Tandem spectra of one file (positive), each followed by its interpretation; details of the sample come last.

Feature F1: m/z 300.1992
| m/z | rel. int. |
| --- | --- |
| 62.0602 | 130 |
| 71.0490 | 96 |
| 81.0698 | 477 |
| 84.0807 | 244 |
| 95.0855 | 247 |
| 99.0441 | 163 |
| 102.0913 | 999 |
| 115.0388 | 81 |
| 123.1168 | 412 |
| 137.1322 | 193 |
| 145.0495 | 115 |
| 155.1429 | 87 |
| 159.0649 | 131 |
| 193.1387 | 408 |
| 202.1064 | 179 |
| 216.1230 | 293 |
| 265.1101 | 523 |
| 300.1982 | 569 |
Low-mass fragments fit 155.1429 C10H19O+, 137.1322 C10H17+, 123.1168 C9H15+, 102.0913 C5H12NO+, 99.0441 C5H7O2+, 95.0855 C7H11+, 84.0807 C5H10N+, 81.0698 C6H9+, 71.0490 C4H7O+, 62.0602 C2H8NO+. Observed at 3.8 min.

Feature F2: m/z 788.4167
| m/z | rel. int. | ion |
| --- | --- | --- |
| 60.9091 | 35 |  |
| 70.0651 | 756 | C4H8N+ |
| 84.0443 | 76 | C4H6NO+ |
| 86.0964 | 155 | C5H12N+ |
| 99.9989 | 45 |  |
| 102.0552 | 109 | C4H8NO2+ |
| 112.0869 | 465 | C5H10N3+ |
| 115.0863 | 67 | C5H11N2O+ |
| 140.0814 | 88 | C6H10N3O+ |
| 227.1020 | 74 | C10H15N2O4+ |
| 241.1290 | 522 |  |
| 243.1322 | 46 |  |
| 258.1560 | 63 | C10H20N5O3+ |
| 269.1244 | 144 | C11H17N4O4+ |
| 292.8609 | 48 |  |
| 352.7879 | 48 |  |
| 788.4128 | 999 | C33H58N9O13+ (precursor) |
Tentative composition C33H58N9O13+. This scan alone may not settle the call. Observed at 3.8 min.

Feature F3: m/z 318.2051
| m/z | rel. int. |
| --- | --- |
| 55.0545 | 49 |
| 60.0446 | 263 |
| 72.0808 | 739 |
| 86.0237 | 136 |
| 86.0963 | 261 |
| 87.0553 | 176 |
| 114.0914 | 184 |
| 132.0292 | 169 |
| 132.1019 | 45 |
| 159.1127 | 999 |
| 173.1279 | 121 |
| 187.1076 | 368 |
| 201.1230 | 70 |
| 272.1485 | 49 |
Low-mass fragments fit 114.0914 C6H12NO+, 87.0553 C3H7N2O+, 86.0963 C5H12N+, 86.0237 C3H4NO2+, 72.0808 C4H10N+, 60.0446 C2H6NO+. Observed at 3.8 min.

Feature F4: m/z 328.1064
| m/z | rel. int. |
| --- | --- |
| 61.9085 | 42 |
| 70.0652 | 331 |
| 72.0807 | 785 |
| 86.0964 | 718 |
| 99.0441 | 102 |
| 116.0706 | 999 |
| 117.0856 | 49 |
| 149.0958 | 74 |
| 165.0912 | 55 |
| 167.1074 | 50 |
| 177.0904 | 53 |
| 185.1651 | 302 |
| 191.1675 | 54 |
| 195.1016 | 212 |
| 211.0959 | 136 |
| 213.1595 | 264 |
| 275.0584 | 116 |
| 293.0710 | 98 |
Low-mass fragments fit 165.0912 C10H13O2+, 149.0958 C10H13O+, 116.0706 C5H10NO2+, 99.0441 C5H7O2+, 86.0964 C5H12N+, 72.0807 C4H10N+, 70.0652 C4H8N+. Observed at 3.7 min.

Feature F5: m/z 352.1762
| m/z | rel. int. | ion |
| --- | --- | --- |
| 84.0807 | 999 |  |
| 85.0840 | 230 |  |
| 105.0699 | 40 | C8H9+ |
| 107.0490 | 68 | C7H7O+ |
| 133.0648 | 447 | C9H9O+ |
| 149.0597 | 38 |  |
| 161.0597 | 53 | C10H9O2+ (C8H17NO4 lost) |
| 187.0761 | 50 | C12H11O2+ (C6H15NO4 lost) |
| 222.0759 | 31 |  |
| 223.0786 | 40 |  |
| 251.1065 | 62 | C17H15O2+ (CH11NO4 lost) |
| 263.1062 | 66 | C18H15O2+ (H11NO4 lost) |
| 269.1175 | 48 | C17H17O3+ (CH9NO3 lost) |
| 281.1165 | 66 | C18H17O3+ (H9NO3 lost) |
| 305.1493 | 53 |  |
| 306.1528 | 77 |  |
Tentative composition C18H26NO6+. This scan alone may not settle the call. Observed at 3.8 min.

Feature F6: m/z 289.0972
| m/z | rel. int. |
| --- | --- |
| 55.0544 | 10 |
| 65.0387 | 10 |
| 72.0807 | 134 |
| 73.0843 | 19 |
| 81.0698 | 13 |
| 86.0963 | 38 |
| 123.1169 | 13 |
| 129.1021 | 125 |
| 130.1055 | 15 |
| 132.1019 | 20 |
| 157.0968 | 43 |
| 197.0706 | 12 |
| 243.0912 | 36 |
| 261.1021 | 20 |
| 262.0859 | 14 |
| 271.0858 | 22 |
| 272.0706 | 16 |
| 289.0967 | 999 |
Tentative composition C18H13N2O2+. Observed at 3.8 min.

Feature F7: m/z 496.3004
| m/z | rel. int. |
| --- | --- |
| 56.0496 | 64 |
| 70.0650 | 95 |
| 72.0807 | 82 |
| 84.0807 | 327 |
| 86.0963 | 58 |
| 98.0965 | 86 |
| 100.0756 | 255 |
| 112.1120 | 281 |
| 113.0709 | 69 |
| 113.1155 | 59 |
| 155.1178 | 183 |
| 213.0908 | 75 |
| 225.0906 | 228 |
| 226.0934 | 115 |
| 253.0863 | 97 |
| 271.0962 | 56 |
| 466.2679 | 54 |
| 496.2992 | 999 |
C28H39N4O4+; most likely C28H38N4O4 as [M+H]+. No structure assigned. The selected precursor is its M+1 isotope peak. Observed at 3.8 min.

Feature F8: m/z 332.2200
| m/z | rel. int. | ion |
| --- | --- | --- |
| 55.0544 | 42 | C4H7+ |
| 56.0497 | 71 | C3H6N+ |
| 58.0654 | 49 | C3H8N+ |
| 72.0807 | 370 | C4H10N+ |
| 74.0600 | 267 | C3H8NO+ |
| 84.0444 | 55 | C4H6NO+ |
| 86.0964 | 127 | C5H12N+ |
| 101.0709 | 195 | C4H9N2O+ |
| 116.0705 | 53 | C5H10NO2+ |
| 121.1012 | 46 | C9H13+ |
| 128.1072 | 164 | C7H14NO+ |
| 129.1021 | 50 | C6H13N2O+ |
| 173.1283 | 999 | C8H17N2O2+ (C7H13NO3 lost) |
| 187.1433 | 50 | C9H19N2O2+ (C6H11NO3 lost) |
| 201.1232 | 520 | C9H17N2O3+ (C6H13NO2 lost) |
| 203.1270 | 49 |  |
| 215.1403 | 53 |  |
| 259.1909 | 58 | C14H27O4+ (CH3N3O lost) |
C15H30N3O5+; most likely C15H29N3O5 as [M+H]+. No structure assigned. Observed at 3.8 min.
Ranked candidates for C15H29N3O5 [M+H]+: Thr-Val-Leu, CC(C)CC(NC(=O)C(NC(=O)C(N)C(C)O)C(C)C)C(=O)O 0.20; Thr-Val-Ile, CCC(C)C(NC(=O)C(NC(=O)C(N)C(C)O)C(C)C)C(=O)O 0.14; none of these 0.66

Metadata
Source: Mus musculus
MS platform: Q Exactive
Data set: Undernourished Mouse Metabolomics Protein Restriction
